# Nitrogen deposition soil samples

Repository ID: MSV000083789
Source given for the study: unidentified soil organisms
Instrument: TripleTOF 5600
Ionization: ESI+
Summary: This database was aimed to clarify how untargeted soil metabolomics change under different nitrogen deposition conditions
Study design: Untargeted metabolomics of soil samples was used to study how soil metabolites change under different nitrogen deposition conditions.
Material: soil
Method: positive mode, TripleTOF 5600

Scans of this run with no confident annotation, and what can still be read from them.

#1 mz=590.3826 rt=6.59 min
81.0714:14 83.0527:10 165.0577:15[C12H7N+•] 186.1517:15 261.2217:79[C18H29O+] 278.2538:63 279.1634:19[C19H21NO+•] 294.2427:100[C18H32NO2+] 295.2499:19 302.3092:72 373.1713:15 383.2429:63 573.2863:45 573.3337:18
-> Ion formula probably C30H57NO8P+.
Ranked candidates for C30H56NO8P [M+H]+: CCCC=CCC=CCCCCCCCC(=O)NCCOP(=O)(O)OCC(O)COC(=O)CCCCCCCC: 0.36 | none of these: 0.64

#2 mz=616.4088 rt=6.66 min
86.0969:16[C5H12N+] 249.1545:19[C9H21N4O4+] 277.1513:69[C10H21N4O5+] 318.2422:100[C20H32NO2+] 319.2225:19[C15H31N2O5+] 319.2460:81 320.2620:21 390.2391:39[C21H32N3O4+] 458.2897:21[C27H40NO5+] 503.3375:22 556.3207:19 588.3878:14[C32H52N4O6+•] 598.3880:24 616.4092:93[C33H54N5O6+ precursor]
-> Ion formula probably C33H54N5O6+.

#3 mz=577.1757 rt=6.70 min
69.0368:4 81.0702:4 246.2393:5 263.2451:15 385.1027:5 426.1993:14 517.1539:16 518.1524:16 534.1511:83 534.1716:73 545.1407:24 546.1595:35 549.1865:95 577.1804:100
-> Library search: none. No formula scored well. Precursor loses HNCO to 534.1716, C2H4O2 to 517.1539.

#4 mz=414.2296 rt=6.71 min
91.0585:13 107.0879:26 119.0866:100[C9H11+] 129.0582:4 135.0791:8 200.0684:19[C9H12O5+•] 240.1013:11[C15H14NO2+] 308.1574:51 396.2482:14
-> Ion formula probably C24H32NO5+. This scan alone may not settle the call.

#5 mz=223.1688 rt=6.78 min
57.0731:1 73.0502:2 77.0407:1 85.0299:18 97.0655:1 111.0449:2[C6H7O2+] 119.0009:1 124.0523:32[C7H8O2+•] 125.0588:6 137.0597:16[C8H9O2+ (C6H14 lost)] 138.0710:1 190.9997:2 207.0345:6 223.1696:100[C14H23O2+ precursor]
-> Ion formula probably C14H23O2+. This spectrum alone may not be enough to confirm it.

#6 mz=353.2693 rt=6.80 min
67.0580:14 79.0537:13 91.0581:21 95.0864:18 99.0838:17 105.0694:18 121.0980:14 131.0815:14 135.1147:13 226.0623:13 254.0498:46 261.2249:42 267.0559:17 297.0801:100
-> Likely formula C21H36O4 ([M+H]+, ion C21H37O4+). Some main peaks are unassigned, so the spectrum may be mixed.

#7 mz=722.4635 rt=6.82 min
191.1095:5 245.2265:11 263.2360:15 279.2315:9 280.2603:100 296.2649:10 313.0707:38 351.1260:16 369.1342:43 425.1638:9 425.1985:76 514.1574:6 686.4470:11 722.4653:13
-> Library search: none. Tentative formulas, best first: C38H69NNaO8S+, score 0.12.

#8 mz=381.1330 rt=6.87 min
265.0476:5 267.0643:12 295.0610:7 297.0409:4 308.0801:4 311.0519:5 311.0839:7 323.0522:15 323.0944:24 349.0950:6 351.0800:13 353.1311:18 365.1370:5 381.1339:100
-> Ion formula probably C22H21O6+.

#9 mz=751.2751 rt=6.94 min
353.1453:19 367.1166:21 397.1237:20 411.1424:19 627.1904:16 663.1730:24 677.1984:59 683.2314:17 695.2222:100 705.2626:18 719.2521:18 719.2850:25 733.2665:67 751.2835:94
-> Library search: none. Tentative formulas, best first: C42H40N4NaO8+, score 0.10. Precursor loses H2O to 733.2665, CH4O to 719.2521.

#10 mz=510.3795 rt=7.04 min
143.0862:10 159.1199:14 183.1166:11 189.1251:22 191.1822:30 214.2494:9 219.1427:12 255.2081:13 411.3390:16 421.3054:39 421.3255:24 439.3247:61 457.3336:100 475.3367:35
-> Ion formula probably C29H52NO6+.

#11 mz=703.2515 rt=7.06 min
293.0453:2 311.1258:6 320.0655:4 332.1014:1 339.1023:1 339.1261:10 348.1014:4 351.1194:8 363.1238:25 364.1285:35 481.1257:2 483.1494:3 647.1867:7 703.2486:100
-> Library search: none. Tentative formulas, best first: C40H40NaO10+, score 0.09. Precursor loses C4H8 to 647.1867.

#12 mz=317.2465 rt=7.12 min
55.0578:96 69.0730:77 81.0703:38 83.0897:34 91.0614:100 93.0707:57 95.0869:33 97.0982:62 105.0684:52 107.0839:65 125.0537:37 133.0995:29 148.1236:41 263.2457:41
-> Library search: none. No formula scored well. Fragments with one fitting formula: 93.0707 C7H9+, 81.0703 C6H9+.

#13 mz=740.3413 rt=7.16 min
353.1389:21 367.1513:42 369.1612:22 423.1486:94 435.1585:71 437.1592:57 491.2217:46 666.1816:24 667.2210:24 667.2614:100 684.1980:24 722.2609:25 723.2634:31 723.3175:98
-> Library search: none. Tentative formulas, best first: C38H50N3O12+, score 0.14. Precursor loses NH3 to 723.3175.

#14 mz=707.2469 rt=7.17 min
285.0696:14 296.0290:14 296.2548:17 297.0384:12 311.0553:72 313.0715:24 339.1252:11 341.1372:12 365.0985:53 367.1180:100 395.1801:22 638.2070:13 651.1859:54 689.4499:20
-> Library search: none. Tentative formulas, best first: C33H43N2O13S+, score 0.09. Precursor loses C4H8 to 651.1859.

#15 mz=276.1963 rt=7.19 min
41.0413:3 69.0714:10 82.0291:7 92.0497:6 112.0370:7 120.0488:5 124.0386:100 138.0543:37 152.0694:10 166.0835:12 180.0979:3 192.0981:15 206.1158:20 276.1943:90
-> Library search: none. Tentative formulas, best first: C17H26NO2+, score 0.73. The first would be C17H25NO2 as [M+H]+. Under C17H26NO2+: fragment formulas: 138.0543 C7H8NO2+, 124.0386 C6H6NO2+, 92.0497 C6H6N+, 82.0291 C4H4NO+.

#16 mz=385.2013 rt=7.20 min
69.0718:15 79.0548:9[C6H7+] 107.0501:12[C7H7O+] 137.0598:100[C8H9O2+] 161.0578:9 163.0763:16[C10H11O2+] 167.0696:92[C9H11O3+] 179.0704:7[C10H11O3+] 181.0867:13[C10H13O3+] 193.0845:13 235.1291:44 317.1413:46 329.1350:29 385.2066:20
-> Likely formula C23H28O5 ([M+H]+, ion C23H29O5+).

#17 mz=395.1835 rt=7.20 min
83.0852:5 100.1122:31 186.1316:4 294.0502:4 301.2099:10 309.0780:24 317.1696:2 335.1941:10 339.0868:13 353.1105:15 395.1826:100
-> Ion formula C22H28NaO5+; adduct and structure open. Another ion of the same compound would help confirm this.

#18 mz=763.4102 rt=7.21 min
85.0626:4 127.0381:27[C6H7O3+] 211.0945:49 331.1770:100[C16H27O7+] 339.0530:5 365.1425:7[C15H25O10+] 395.1387:10[C12H27O14+] 707.2156:10 745.2512:21
-> Likely formula C37H62O16 ([M+H]+, ion C37H63O16+). Likely class: Saccharolipids.
Ranked candidates for C37H62O16 [M+H]+: CC(C)CC(=O)OC1C(CO)OC(OC2(CO)OC(CO)C(OC(=O)CC(C)C)C2OC(=O)CC(C)C)C(OC(=O)CC(C)C)C1OC(=O)CC(C)C: 0.15 | CC(C)CC(=O)OCC1OC(CO)(OC2OC(CO)C(OC(=O)CC(C)C)C(O)C2OC(=O)CC(C)C)C(OC(=O)CC(C)C)C1OC(=O)CC(C)C: 0.08 | CC(C)CC(=O)OCC1OC(OC2(COC(=O)CC(C)C)OC(COC(=O)CC(C)C)C(O)C2OC(=O)CC(C)C)C(OC(=O)CC(C)C)C(O)C1O: 0.03 | none of these: 0.74

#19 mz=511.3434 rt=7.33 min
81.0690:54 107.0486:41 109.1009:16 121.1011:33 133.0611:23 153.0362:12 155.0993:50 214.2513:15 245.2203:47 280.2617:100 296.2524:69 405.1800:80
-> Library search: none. No formula scored well. Fragments with one fitting formula: 121.1011 C9H13+, 109.1009 C8H13+.

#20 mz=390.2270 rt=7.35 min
105.0710:40[C8H9+] 107.0488:41[C7H7O+] 119.0862:14[C9H11+] 133.0653:100[C9H9O+] 145.0639:14 147.0809:35[C10H11O+] 149.0450:11[C5H9O5+] 163.0774:47 181.0867:19[C10H13O3+] 207.0353:22 208.0325:29 224.0664:16 298.3088:27 373.1865:28
-> Ion formula probably C22H32NO5+.

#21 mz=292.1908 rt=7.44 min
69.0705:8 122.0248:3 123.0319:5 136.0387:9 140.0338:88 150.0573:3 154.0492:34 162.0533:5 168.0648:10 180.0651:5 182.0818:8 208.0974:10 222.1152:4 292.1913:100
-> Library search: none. Tentative formulas, best first: C17H26NO3+, score 0.87. The first would be C17H25NO3 as [M+H]+. Under C17H26NO3+: fragments: 208.0974 C11H14NO3+, 182.0818 C9H12NO3+, 180.0651 C9H10NO3+, 168.0648 C8H10NO3+, 154.0492 C7H8NO3+, 140.0338 C6H6NO3+, 136.0387 C7H6NO2+, 69.0705 C5H9+.

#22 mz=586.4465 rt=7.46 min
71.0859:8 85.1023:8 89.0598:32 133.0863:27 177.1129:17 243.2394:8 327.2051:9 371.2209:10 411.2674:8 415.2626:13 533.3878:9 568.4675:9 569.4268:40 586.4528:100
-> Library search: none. No formula scored well. Fragments with one fitting formula: 89.0598 C4H9O2+, 85.1023 C6H13+, 71.0859 C5H11+. Possible markers: 89.0598 (polyethylene glycol unit).

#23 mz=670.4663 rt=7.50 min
95.0810:22 219.2075:18 237.2268:14 245.2282:19[C18H29+] 263.2319:5 280.2643:100[C18H34NO+] 281.2464:15[C18H33O2+] 298.2758:47[C18H36NO2+] 354.3320:28 372.3367:12 372.3449:29 374.3044:23 653.4205:23 653.4626:23
-> Ion formula probably C33H69NO10P+.

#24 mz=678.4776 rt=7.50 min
71.0885:4 89.0614:8 133.0812:9 133.0911:4 177.1116:6[C8H17O4+] 193.1177:8 209.1130:5 247.2096:5 265.1638:7[C12H25O6+] 291.2343:26[C19H31O2+] 625.3940:10 661.4508:51[C35H65O11+ (NH3 lost)] 661.4766:4 678.4825:100[C35H68NO11+ precursor]
-> Likely formula C35H64O11 ([M+NH4]+, ion C35H68NO11+). This scan alone may not settle the call.
Ranked candidates for C35H64O11 [M+NH4]+: CCCCCCCCCc1ccc(OCCOCCOCCOCCOCCOCCOCCOCCOCCOCCO)cc1: 0.35 | CC(C)CCCCCCc1ccc(OCCOCCOCCOCCOCCOCCOCCOCCOCCOCCO)cc1: 0.07 | CCCCCCCCCc1ccccc1OCCOCCOCCOCCOCCOCCOCCOCCOCCOCCO: 0.05 | none of these: 0.53

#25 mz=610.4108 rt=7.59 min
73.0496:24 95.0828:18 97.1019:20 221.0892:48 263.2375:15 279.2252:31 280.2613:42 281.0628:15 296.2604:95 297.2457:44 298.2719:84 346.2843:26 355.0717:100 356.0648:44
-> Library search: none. No formula scored well. Fragments with one fitting formula: 97.1019 C7H13+.

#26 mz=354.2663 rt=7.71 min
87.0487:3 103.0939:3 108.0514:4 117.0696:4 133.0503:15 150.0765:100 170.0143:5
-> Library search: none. Tentative formulas, best first: C20H36NO4+, score 0.21.

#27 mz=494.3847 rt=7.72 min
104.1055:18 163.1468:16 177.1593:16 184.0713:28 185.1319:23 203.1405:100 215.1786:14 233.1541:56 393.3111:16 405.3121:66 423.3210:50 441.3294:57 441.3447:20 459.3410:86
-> Ion formula probably C29H52NO5+. This scan alone may not settle the call.

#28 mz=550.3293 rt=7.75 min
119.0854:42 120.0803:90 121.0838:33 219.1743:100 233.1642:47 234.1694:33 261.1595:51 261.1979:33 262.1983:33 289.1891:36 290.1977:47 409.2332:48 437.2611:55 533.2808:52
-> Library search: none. No formula scored well. Fragments with one fitting formula: 120.0803 C8H10N+, 119.0854 C9H11+. Possible markers: 120.0803 (phenylalanine immonium).

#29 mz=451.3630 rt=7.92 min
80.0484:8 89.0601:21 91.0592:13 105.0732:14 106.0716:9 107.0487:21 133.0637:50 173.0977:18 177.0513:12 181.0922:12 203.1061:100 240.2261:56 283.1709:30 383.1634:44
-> Ion formula C24H51O7+; adduct and structure open. Another ion of the same compound would help confirm this.
